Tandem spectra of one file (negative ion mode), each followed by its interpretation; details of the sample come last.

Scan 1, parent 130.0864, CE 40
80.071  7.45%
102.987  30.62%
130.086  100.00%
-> Ion formula probably C6H12NO2-. The spectrum may be mixed. tR 345 s.

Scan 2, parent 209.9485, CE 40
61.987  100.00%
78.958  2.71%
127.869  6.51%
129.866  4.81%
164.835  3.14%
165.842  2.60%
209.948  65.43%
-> Reads as inorganic or metal-containing ion. (p = 0.80). tR 345 s.

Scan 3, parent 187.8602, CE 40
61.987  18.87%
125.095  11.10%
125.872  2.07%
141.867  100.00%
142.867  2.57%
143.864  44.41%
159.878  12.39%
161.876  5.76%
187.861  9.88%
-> Reads as inorganic or metal-containing ion. (p = 0.80). tR 346 s.

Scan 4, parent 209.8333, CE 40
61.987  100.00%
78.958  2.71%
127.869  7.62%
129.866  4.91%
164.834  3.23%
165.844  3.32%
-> Reads as inorganic or metal-containing ion. (p = 0.80) The spectrum may be mixed. tR 345 s.

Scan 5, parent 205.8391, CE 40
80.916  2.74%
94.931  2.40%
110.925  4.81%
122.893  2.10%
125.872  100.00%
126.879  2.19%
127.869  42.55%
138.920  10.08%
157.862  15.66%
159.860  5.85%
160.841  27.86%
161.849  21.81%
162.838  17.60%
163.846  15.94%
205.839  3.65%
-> Reads as inorganic or metal-containing ion. (p = 0.80). tR 346 s.

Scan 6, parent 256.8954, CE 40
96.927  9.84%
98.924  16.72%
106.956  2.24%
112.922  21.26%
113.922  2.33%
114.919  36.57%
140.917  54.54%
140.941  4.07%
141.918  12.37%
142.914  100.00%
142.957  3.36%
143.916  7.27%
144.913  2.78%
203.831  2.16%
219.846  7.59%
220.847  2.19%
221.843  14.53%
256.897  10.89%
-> Reads as inorganic or metal-containing ion. (p = 0.80). tR 346 s.

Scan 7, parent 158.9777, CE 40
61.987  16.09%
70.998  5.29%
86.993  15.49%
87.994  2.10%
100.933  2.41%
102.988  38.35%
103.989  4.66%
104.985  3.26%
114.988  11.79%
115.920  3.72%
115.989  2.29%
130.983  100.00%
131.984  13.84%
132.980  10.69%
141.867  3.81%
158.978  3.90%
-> Reads as inorganic or metal-containing ion. This scan alone may not settle the call. (p = 0.78). tR 345 s.

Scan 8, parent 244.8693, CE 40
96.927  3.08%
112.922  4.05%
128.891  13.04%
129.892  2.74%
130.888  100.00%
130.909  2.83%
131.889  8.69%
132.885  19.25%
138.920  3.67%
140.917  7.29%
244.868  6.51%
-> Reads as inorganic or metal-containing ion. (p = 0.80). tR 345 s.

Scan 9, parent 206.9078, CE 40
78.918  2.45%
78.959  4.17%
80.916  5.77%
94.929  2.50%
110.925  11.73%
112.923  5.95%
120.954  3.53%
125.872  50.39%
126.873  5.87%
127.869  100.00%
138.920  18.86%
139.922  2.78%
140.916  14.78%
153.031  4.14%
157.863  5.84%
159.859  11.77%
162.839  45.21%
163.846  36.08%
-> Reads as inorganic or metal-containing ion. (p = 0.80). tR 345 s.

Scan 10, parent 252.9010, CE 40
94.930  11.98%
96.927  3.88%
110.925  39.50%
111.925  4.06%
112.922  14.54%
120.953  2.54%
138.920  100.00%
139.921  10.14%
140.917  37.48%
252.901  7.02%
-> Reads as inorganic or metal-containing ion. (p = 0.80). tR 345 s.

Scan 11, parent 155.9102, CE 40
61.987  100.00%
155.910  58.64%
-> Reads as inorganic or metal-containing ion. (p = 0.80). tR 345 s.

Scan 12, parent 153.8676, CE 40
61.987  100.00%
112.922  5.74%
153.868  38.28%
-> Reads as inorganic or metal-containing ion. This scan alone may not settle the call. (p = 0.78). tR 345 s.

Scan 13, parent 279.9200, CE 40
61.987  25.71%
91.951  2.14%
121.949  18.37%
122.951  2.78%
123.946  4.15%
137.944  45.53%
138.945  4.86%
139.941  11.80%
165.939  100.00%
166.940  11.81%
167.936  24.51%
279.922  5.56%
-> Reads as inorganic or metal-containing ion. (p = 0.80). tR 346 s.

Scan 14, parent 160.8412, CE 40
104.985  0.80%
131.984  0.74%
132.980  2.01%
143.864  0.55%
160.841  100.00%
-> Reads as inorganic or metal-containing ion. (p = 0.80). tR 346 s.

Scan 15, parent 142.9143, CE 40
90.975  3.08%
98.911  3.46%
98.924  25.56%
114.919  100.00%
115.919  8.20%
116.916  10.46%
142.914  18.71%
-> Reads as inorganic or metal-containing ion. (p = 0.80). tR 346 s.

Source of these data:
Species: Homo sapiens
Mass spectrometer: Thermo Q Exactive HF-X Orbitrap
Preparation in this study: Cells quenched in liquid nitrogen, ground and extracted with methanol:water 4:1 with internal standards, ultrasonicated, centrifuged; reversed-phase UPLC (HSS T3) with Q Exactive HF-X, positive and negative ion modes.
Sample metadata: material: gastric cancer cells; strain: SNU-668 Erastin-resistant; genotype: non-targeting control shRNA; method: negative ion mode; treatment: Control
Data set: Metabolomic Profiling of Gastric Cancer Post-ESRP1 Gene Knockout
